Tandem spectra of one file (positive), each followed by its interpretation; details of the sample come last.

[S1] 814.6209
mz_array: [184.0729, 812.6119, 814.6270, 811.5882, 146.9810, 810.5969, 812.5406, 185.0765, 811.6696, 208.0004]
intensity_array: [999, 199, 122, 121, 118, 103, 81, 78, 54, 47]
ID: Tentatively the lipid PC 38:3 (C46H86NO8P, [M+H]+). The selected precursor is its M+2 isotope peak. It comes off at 14.1 min.

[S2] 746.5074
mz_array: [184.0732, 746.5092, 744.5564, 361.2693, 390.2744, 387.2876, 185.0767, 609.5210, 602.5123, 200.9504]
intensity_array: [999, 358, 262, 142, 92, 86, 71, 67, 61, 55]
annotation: [null, "precursor", null, null, "C20H41NO4P+", "C25H39O3+", null, null, "C38H68NO4+", null]
ID: Best ion formula, uncertain: C43H73NO7P+. This scan alone may not settle the call. It comes off at 14.2 min.

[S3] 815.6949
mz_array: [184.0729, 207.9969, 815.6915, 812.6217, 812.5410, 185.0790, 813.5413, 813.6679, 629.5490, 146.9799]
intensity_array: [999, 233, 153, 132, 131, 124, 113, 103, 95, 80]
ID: Likely the lipid SM 42:1;O2 (C47H95N2O6P, [M+H]+). It comes off at 14.3 min.

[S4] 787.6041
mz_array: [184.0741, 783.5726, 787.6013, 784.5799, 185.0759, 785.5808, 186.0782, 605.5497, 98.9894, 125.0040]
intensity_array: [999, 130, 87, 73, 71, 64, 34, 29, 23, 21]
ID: Composition C44H85NO8P+; not identified further. Class: Glycerophospholipids. The selected precursor is its M+1 isotope peak. It comes off at 15.2 min.

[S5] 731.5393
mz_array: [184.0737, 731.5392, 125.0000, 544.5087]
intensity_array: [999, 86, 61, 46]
annotation: [null, "precursor", null, "C36H66NO2+"]
ID: Best ion formula, uncertain: C39H76N2O8P+. It comes off at 15.2 min.

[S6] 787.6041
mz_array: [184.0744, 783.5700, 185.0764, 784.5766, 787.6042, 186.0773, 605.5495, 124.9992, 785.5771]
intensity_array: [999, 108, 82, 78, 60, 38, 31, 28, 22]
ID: Composition C44H85NO8P+; not identified further. Class: Glycerophospholipids. The selected precursor is its M+1 isotope peak. It comes off at 15.3 min.

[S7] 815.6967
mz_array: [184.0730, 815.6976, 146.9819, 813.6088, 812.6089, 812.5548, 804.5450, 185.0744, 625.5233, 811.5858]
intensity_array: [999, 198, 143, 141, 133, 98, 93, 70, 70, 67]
annotation: [null, "precursor", null, null, null, null, null, null, "C33H74N2O6P+", null]
ID: Best ion formula, uncertain: C47H96N2O6P+. This scan alone may not settle the call. It comes off at 15.4 min.

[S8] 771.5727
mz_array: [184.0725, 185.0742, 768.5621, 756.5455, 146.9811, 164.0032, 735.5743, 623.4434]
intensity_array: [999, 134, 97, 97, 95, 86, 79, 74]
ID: Best ion formula, uncertain: C43H81NO8P+. It comes off at 15.4 min.

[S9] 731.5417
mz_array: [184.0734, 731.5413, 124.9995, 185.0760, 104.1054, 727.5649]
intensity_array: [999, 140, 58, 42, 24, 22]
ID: Composition C40H77NO8P+; not identified further. Class: Glycerophospholipids. The selected precursor is its M+1 isotope peak. It comes off at 15.5 min.

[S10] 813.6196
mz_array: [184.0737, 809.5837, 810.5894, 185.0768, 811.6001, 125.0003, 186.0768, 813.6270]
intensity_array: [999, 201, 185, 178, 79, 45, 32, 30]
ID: Likely the lipid PC 38:3 (C46H86NO8P, [M+H]+). The selected precursor is its M+1 isotope peak. It comes off at 15.6 min.

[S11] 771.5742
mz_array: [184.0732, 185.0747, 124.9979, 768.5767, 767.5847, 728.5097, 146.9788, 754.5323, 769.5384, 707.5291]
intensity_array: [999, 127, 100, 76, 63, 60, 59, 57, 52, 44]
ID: Best ion formula, uncertain: C43H81NO8P+. It comes off at 15.6 min.

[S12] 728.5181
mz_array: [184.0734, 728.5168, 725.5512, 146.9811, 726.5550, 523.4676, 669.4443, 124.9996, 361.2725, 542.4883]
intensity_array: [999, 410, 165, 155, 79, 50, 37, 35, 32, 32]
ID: Ion C40H75NO8P+, likely [M+H]+ of C40H74NO8P; structure open. Class: Glycerophospholipids. This scan alone may not settle the call. It comes off at 15.6 min.

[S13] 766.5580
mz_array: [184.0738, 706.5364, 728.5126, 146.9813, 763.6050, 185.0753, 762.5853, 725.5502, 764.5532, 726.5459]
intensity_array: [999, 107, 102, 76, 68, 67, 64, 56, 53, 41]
annotation: [null, "C38H77NO8P+", null, null, null, null, null, null, null, null]
ID: Ion C40H81NO10P+, likely [M+H]+ of C40H80NO10P; structure open. Class: Glycerophospholipids. This scan alone may not settle the call. It comes off at 15.7 min.

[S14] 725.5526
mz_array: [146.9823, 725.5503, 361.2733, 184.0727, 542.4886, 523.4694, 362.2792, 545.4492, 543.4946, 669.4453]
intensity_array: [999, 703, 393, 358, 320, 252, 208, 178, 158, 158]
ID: No annotation. It comes off at 15.7 min.

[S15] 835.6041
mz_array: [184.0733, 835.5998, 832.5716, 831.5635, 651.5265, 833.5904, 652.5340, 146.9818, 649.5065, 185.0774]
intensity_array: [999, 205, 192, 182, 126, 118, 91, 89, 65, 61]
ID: Tentatively the lipid PC 40:6 (C48H84NO8P, [M+H]+). The selected precursor is its M+1 isotope peak. It comes off at 15.7 min.

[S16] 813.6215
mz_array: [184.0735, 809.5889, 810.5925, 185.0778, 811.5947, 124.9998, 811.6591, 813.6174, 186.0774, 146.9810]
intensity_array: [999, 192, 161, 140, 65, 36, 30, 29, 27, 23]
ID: Likely the lipid PC 38:3 (C46H86NO8P, [M+H]+). The selected precursor is its M+1 isotope peak. It comes off at 15.8 min.

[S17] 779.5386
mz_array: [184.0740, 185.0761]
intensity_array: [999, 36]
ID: Likely the lipid PC 36:6 (C44H76NO8P, [M+H]+). The selected precursor is its M+1 isotope peak. It comes off at 15.8 min.

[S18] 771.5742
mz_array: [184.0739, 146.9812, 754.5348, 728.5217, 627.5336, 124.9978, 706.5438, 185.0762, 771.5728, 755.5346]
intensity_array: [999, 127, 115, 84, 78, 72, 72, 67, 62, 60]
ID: Best ion formula, uncertain: C43H81NO8P+. It comes off at 15.8 min.

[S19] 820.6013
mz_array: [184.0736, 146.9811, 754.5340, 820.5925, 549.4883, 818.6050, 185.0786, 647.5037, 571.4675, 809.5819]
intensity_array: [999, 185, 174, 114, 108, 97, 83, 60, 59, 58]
annotation: [null, null, "C42H77NO8P+", null, "C35H65O4+", null, null, "C36H72O7P+", null, null]
ID: Best ion formula, uncertain: C44H87NO10P+. Class: Glycerophospholipids. This scan alone may not settle the call. It comes off at 15.8 min.

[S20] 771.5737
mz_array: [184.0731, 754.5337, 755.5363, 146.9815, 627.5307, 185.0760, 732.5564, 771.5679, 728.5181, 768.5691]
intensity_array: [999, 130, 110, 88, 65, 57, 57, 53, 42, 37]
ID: Best ion formula, uncertain: C43H81NO8P+. It comes off at 15.9 min.

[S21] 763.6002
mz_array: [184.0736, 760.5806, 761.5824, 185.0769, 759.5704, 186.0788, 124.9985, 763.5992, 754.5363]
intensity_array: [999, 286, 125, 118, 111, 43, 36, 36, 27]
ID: Likely the lipid PC 34:0 (C42H84NO8P, [M+H]+). The selected precursor is its M+1 isotope peak. It comes off at 15.9 min.

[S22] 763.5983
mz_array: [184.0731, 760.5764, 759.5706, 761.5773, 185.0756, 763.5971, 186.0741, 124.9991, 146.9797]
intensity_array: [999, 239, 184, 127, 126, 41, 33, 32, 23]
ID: Tentatively the lipid PC 34:0 (C42H84NO8P, [M+H]+). The selected precursor is its M+1 isotope peak. It comes off at 16.0 min.

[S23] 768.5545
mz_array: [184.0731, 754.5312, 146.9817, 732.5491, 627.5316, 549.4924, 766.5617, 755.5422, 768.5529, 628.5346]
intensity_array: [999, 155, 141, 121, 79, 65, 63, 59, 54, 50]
annotation: [null, null, null, null, "C41H71O4+", null, null, null, "precursor", null]
ID: Best ion formula, uncertain: C43H79NO8P+. Class: Glycerophospholipids. It comes off at 16.0 min.

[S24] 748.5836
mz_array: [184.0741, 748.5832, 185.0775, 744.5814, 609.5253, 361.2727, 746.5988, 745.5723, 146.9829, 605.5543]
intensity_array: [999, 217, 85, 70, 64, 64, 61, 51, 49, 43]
annotation: [null, "precursor", null, null, "C34H74O6P+", "C23H37O3+", null, null, null, "C39H73O4+"]
ID: Ion C41H83NO8P+, likely [M+H]+ of C41H82NO8P; structure open. Class: Glycerophospholipids. It comes off at 16.0 min.

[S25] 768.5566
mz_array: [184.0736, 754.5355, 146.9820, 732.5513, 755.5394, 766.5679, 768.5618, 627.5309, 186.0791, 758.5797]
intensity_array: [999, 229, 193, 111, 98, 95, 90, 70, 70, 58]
annotation: [null, "C42H77NO8P+", null, null, null, null, "precursor", null, null, null]
ID: Best ion formula, uncertain: C43H79NO8P+. It comes off at 16.0 min.

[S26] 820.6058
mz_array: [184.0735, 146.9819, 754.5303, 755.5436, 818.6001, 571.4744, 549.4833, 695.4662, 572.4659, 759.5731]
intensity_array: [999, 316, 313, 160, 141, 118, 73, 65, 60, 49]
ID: Tentatively the lipid PC 36:1;O2 (C44H86NO10P, [M+H]+). It comes off at 16.0 min.

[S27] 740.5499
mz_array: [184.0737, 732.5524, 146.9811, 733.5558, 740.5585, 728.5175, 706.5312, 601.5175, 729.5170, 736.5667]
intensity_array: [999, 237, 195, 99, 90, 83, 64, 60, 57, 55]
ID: Best ion formula, uncertain: C40H80NNaO7P+. This ion alone may not settle the call. It comes off at 16.1 min.

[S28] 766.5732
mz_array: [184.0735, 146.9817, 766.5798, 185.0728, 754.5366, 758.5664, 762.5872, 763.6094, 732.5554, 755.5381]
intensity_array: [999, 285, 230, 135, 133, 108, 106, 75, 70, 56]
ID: Composition C44H81NO7P+; not identified further. Class: Glycerophospholipids. This scan alone may not settle the call. It comes off at 16.1 min.

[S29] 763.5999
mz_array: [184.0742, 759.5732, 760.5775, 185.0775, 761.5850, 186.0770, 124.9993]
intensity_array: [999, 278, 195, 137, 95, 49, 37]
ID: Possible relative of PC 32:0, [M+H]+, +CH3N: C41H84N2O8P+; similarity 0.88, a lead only. It comes off at 16.1 min.

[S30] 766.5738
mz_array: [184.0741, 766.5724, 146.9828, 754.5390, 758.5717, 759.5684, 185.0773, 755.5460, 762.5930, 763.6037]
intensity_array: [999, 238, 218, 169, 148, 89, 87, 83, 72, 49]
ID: Composition C44H81NO7P+; not identified further. Class: Glycerophospholipids. This scan alone may not settle the call. It comes off at 16.1 min.

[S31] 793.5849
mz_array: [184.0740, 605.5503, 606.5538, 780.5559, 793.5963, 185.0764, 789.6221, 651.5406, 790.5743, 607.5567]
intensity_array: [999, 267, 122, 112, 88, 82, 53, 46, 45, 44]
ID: Tentatively the lipid PC 34:1;O2 (C42H82NO10P, [M+H]+). The selected precursor is its M+1 isotope peak. It comes off at 16.2 min.

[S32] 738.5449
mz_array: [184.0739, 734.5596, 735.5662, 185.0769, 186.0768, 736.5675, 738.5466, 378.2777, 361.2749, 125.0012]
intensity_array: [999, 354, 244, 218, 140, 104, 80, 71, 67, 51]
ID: Best ion formula, uncertain: C42H77NO7P+. It comes off at 16.2 min.

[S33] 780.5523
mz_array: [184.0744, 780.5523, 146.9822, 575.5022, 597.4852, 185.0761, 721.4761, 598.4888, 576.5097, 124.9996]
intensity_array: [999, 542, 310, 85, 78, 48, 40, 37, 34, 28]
annotation: [null, "precursor", null, null, null, null, "C39H71NaO8P+", null, null, null]
ID: Best ion formula, uncertain: C42H80NNaO8P+. Class: Glycerophospholipids. It comes off at 16.2 min.

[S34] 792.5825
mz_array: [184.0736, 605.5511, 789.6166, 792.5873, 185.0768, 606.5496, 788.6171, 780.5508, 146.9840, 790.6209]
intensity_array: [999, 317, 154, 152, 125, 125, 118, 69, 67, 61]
annotation: [null, "C39H73O4+", null, null, null, null, null, null, null, null]
ID: Ion C42H83NO10P+, likely [M+H]+ of C42H82NO10P; structure open. Class: Glycerophospholipids. It comes off at 16.2 min.

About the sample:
Organism or sample type: Homo sapiens
Acquired on: maXis
Study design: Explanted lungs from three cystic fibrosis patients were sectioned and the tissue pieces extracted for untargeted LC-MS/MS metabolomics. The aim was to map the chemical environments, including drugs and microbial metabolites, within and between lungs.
This injection: extract: ethyl acetate:methanol:water 2:2:1; material: lung tissue; clinical group: cystic fibrosis
Title: Cystic Fibrosis Human lung tissue
Keywords: cystic fibrosis, human tissue, lung
